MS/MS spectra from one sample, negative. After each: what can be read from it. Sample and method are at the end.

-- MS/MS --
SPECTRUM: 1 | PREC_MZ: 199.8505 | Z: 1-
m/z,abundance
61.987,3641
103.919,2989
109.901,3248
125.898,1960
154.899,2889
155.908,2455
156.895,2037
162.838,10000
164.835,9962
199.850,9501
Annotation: Likely inorganic or metal-containing ion. RT = 0.0 min Energy setting: 21.5.

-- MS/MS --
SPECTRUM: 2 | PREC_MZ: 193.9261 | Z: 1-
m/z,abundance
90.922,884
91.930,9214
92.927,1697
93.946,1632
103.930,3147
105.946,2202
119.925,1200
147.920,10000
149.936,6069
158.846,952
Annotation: Likely inorganic or metal-containing ion. RT = 0.0 min Energy setting: 21.5.

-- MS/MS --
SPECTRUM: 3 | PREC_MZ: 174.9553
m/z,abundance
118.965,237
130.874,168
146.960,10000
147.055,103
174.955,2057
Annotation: Likely calcium adduct ion: CaC3H3O6-. RT = 0.0 min Energy setting: 21.5.

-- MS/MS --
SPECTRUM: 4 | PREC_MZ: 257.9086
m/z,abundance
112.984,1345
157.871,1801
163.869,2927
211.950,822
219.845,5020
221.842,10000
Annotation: Likely inorganic or metal-containing ion. RT = 0.0 min Energy setting: 21.5.

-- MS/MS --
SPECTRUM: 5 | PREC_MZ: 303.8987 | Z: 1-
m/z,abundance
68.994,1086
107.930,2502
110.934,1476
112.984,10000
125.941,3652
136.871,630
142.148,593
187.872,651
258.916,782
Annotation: Likely inorganic or metal-containing ion. RT = 0.0 min Energy setting: 21.5.

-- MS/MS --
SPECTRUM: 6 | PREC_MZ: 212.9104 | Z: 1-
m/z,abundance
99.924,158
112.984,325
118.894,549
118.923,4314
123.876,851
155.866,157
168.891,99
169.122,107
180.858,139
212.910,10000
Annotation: Likely inorganic or metal-containing ion. RT = 0.0 min Energy setting: 21.5.

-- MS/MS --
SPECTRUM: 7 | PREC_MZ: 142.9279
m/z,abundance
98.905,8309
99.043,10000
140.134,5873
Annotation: Likely inorganic or metal-containing ion. A better scan would help confirm this. The spectrum may be mixed. RT = 0.0 min Energy setting: 21.5.

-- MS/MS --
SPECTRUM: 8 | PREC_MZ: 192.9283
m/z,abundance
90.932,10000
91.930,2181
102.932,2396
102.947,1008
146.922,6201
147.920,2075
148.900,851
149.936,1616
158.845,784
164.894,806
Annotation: Likely inorganic or metal-containing ion. RT = 0.1 min Energy setting: 21.5.

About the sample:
Sample origin: Solanum lycopersicum
Acquired on: Thermo Q Exactive Plus Orbitrap
Study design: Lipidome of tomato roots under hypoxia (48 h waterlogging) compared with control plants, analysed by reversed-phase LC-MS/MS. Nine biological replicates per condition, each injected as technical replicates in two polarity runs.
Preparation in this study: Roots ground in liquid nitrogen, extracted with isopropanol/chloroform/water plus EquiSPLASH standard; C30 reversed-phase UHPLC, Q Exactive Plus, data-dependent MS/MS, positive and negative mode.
Treatment: control (no waterlogging)
Extract: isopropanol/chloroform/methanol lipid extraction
Material: roots
Strain: Moneymaker
Method: C30 reversed phase, negative mode
Data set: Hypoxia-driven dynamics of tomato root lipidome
